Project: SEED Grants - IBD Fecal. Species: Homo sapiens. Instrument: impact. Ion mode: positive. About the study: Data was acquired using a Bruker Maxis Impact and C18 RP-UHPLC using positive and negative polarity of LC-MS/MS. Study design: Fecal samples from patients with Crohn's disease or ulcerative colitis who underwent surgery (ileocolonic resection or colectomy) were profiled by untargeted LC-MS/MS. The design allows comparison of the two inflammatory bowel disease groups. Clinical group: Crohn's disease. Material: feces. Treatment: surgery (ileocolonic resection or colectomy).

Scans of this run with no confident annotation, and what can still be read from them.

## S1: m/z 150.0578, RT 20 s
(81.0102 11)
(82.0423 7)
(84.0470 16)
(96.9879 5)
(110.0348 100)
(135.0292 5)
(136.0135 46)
Tentative composition C5H12NO2S+. Some main peaks are unassigned, so the spectrum may be mixed.

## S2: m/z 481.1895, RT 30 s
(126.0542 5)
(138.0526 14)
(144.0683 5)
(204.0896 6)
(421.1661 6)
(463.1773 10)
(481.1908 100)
Ion C18H34NaO13+, likely [M+Na]+ of C18H34O13; structure open. A better scan would help confirm this.
Peak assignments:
421.1661 = C16H30NaO11+ (C2H4O2 lost)
463.1773 = C18H32NaO12+ (H2O lost)
481.1908 = precursor

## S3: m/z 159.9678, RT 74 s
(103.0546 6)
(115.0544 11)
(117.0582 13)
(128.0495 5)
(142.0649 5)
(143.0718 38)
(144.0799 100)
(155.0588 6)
No confident match or formula.

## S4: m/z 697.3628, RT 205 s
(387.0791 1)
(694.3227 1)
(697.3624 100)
Tentative composition C30H58NaO16+. Another ion of the same compound would help confirm this.

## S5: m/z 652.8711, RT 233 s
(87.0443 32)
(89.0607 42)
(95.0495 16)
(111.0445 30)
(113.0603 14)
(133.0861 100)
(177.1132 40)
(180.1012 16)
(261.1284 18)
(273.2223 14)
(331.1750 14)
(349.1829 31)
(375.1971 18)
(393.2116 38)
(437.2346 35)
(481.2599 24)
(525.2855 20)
By mass alone: 133.0861 C6H13O3+, 113.0603 C6H9O2+, 111.0445 C6H7O2+, 95.0495 C6H7O+, 87.0443 C4H7O2+.

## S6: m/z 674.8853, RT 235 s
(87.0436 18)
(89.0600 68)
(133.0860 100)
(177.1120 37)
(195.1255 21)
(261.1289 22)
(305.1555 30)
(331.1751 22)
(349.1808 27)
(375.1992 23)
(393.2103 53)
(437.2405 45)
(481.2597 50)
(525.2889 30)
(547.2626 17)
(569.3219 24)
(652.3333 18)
By mass alone: 133.0860 C6H13O3+, 89.0600 C4H9O2+, 87.0436 C4H7O2+.

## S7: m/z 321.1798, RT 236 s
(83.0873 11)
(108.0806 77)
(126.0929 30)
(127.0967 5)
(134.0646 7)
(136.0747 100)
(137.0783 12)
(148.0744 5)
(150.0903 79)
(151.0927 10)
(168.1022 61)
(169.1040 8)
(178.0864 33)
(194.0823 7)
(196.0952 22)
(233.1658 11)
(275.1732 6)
Ion C17H25N2O4+, likely [M+H]+ of C17H24N2O4; structure open. A better scan would help confirm this.
Peak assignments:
108.0806 = C7H10N+
136.0747 = C8H10NO+ (C9H15NO3 lost)
148.0744 = C9H10NO+ (C8H15NO3 lost)
150.0903 = C9H12NO+ (C8H13NO3 lost)
168.1022 = C9H14NO2+ (C8H11NO2 lost)
178.0864 = C10H12NO2+ (C7H13NO2 lost)
196.0952 = C10H14NO3+ (C7H11NO lost)
233.1658 = C14H21N2O+ (C3H4O3 lost)
275.1732 = C16H23N2O2+ (CH2O2 lost)

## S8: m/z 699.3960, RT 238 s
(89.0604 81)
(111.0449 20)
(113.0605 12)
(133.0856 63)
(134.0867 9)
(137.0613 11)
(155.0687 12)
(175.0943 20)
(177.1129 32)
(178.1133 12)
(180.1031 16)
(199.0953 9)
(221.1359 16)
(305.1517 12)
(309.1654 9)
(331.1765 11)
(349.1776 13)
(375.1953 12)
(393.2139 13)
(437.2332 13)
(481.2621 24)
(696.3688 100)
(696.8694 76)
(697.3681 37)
By mass alone: 113.0605 C6H9O2+, 111.0449 C6H7O2+, 89.0604 C4H9O2+.

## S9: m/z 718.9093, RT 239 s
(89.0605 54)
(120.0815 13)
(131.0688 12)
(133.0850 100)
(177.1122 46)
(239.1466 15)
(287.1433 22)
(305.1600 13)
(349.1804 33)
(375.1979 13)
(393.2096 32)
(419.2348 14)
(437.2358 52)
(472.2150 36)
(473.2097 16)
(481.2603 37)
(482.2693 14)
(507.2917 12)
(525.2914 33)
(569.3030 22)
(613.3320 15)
By mass alone: 120.0815 C8H10N+, 89.0605 C4H9O2+.

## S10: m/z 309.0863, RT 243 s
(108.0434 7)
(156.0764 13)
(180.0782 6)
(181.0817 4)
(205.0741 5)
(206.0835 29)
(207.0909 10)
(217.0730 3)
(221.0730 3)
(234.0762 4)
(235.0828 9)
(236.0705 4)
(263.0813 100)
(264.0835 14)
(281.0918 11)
Likely Flazin, O=C(O)c1cc2c([nH]c3ccccc32)c(-c2ccc(CO)o2)n1 (C17H12N2O4, [M+H]+). Likely class: Harmala alkaloids.
Peak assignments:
108.0434 = C6H6NO+
205.0741 = C14H9N2+ (C3H4O4 lost)
206.0835 = C14H10N2+•
207.0909 = C14H11N2+ (C3H2O4 lost)
236.0705 = C15H10NO2+ (C2H3NO2 lost)
263.0813 = C16H11N2O2+ (CH2O2 lost)
281.0918 = C16H13N2O3+ (CO lost)
Structure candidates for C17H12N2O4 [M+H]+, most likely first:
Flazin, O=C(O)c1cc2c([nH]c3ccccc32)c(-c2ccc(CO)o2)n1, p=0.80
not listed, p=0.20

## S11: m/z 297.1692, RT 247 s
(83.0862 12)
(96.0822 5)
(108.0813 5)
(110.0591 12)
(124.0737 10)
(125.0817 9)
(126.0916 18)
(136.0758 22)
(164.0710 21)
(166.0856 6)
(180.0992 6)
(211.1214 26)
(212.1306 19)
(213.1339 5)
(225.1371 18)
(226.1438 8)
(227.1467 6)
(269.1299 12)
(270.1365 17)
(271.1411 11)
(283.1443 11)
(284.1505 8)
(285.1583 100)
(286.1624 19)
By mass alone: 126.0916 C7H12NO+, 83.0862 C6H11+.

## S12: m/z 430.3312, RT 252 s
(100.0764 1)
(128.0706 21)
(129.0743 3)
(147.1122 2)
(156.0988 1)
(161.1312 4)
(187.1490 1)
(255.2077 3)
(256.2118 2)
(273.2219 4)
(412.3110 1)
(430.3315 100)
Ion C27H44NO3+, likely [M+H]+ of C27H43NO3; structure open.
Peak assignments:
100.0764 = C5H10NO+
128.0706 = C6H10NO2+
161.1312 = C12H17+
273.2219 = C19H29O+ (C8H15NO2 lost)
430.3315 = precursor

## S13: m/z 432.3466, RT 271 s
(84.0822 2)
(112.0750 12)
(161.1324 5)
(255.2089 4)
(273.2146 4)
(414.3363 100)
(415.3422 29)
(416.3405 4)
Tentatively CC1CNC2C(C)C3C(CC4C5CCC6CC(O)CCC6(C)C5CCC43C)OC2(O)C1 or a related isomer (C27H45NO3, [M+H]+).
Peak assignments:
112.0750 = C6H10NO+
161.1324 = C12H17+
414.3363 = C27H44NO2+ (H2O lost)
Structure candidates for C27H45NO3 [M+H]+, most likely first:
CC1CNC2C(C)C3C(CC4C5CCC6CC(O)CCC6(C)C5CCC43C)OC2(O)C1, p=0.35
CC1CNC2(CC1O)OC1CC3C4CCC5CC(O)CCC5(C)C4CCC3(C)C1C2C, p=0.06
Peimine, CC1CCC2N(C1)CC1C3CC4C(CC(O)C5CC(O)CCC54C)C3CCC1C2(C)O, p=0.03
not listed, p=0.56

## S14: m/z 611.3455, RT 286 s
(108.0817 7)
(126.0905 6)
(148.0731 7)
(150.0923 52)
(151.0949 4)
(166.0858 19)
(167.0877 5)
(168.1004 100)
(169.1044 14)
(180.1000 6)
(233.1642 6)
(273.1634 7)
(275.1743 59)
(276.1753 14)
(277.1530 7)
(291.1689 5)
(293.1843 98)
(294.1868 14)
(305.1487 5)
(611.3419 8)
Tentative composition C33H47N4O7+.
Peak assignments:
126.0905 = C7H12NO+
166.0858 = C9H12NO2+
233.1642 = C14H21N2O+
273.1634 = C21H21+
275.1743 = C16H23N2O2+
277.1530 = C15H21N2O3+
291.1689 = C16H23N2O3+
293.1843 = C16H25N2O3+
305.1487 = C16H21N2O4+
611.3419 = precursor

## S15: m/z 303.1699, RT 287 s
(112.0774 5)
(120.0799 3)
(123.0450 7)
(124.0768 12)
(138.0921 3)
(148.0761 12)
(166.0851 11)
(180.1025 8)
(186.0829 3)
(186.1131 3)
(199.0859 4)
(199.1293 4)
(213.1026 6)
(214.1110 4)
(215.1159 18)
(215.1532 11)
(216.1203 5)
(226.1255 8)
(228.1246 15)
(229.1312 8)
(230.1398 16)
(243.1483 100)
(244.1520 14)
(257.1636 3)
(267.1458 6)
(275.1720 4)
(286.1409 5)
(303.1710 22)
Tentatively CCC1=C(C)C(=O)NC1=Cc1[nH]c(C)c(CCC(=O)O)c1C or a related isomer (C17H22N2O3, [M+H]+).
Peak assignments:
148.0761 = C9H10NO+ (C8H13NO2 lost)
166.0851 = C9H12NO2+ (C8H11NO lost)
180.1025 = C10H14NO2+ (C7H9NO lost)
213.1026 = C13H13N2O+ (C4H10O2 lost)
215.1159 = C13H15N2O+ (C4H8O2 lost)
215.1532 = C14H19N2+ (C3H4O3 lost)
228.1246 = C14H16N2O+•
229.1312 = C14H17N2O+ (C3H6O2 lost)
230.1398 = C14H18N2O+•
243.1483 = C15H19N2O+ (C2H4O2 lost)
286.1409 = C17H20NO3+ (NH3 lost)
303.1710 = precursor
Structure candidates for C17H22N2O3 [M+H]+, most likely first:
CCC1=C(C)C(=O)NC1=Cc1[nH]c(C)c(CCC(=O)O)c1C, p=0.20
CCC1=C(CC)C(=Cc2[nH]cc(CCC(=O)O)c2C)NC1=O, p=0.04
CCC1=C(C)C(=O)NC1=Cc1cc(C)c(CCCC(=O)O)[nH]1, p=0.03
not listed, p=0.73

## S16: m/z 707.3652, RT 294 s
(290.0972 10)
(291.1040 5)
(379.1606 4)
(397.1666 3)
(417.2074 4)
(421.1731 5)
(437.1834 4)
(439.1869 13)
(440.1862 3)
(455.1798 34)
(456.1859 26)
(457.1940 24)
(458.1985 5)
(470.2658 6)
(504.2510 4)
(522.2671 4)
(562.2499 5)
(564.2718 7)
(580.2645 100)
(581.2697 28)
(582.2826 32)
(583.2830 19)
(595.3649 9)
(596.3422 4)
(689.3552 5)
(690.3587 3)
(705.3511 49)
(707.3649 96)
Tentative formulas, best first: C38H51N4O9+ (score 0.10, explains 100%).

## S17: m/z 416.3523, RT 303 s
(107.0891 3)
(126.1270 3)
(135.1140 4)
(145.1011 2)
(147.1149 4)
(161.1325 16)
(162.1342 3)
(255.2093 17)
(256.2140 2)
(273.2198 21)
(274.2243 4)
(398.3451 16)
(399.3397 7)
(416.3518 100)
[M+H]+ of C27H45NO2; best candidate, uncertain: Tomatidine, CC1CCC2(NC1)OC1CC3C4CCC5CC(O)CCC5(C)C4CCC3(C)C1C2C. A better scan would help confirm this.
Peak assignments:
126.1270 = C8H16N+
145.1011 = C11H13+
161.1325 = C12H17+
255.2093 = C19H27+ (C8H19NO2 lost)
273.2198 = C19H29O+ (C8H17NO lost)
416.3518 = precursor
Structure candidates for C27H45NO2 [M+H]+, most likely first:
Tomatidine, CC1CCC2(NC1)OC1CC3C4CCC5CC(O)CCC5(C)C4CCC3(C)C1C2C, p=0.58
CC1=C(CCC(C)CN)OC2CC3C4CCC5CC(O)CCC5(C)C4CCC3(C)C12, p=0.03
not listed, p=0.39

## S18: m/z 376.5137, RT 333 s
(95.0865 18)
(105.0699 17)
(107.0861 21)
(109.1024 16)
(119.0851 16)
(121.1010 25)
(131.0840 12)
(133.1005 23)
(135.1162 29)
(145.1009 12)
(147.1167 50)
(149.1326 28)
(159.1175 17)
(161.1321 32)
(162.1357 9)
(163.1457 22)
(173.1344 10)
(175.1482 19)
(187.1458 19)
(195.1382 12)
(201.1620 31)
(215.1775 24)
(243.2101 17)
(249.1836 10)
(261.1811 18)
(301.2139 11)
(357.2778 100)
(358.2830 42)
By mass alone: 161.1321 C12H17+, 159.1175 C12H15+, 149.1326 C11H17+, 147.1167 C11H15+, 145.1009 C11H13+, 135.1162 C10H15+, 133.1005 C10H13+, 121.1010 C9H13+, 119.0851 C9H11+, 107.0861 C8H11+, 105.0699 C8H9+.

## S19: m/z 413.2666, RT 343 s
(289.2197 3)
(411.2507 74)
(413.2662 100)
The ion is C24H38NaO4+. A better scan would help confirm this.
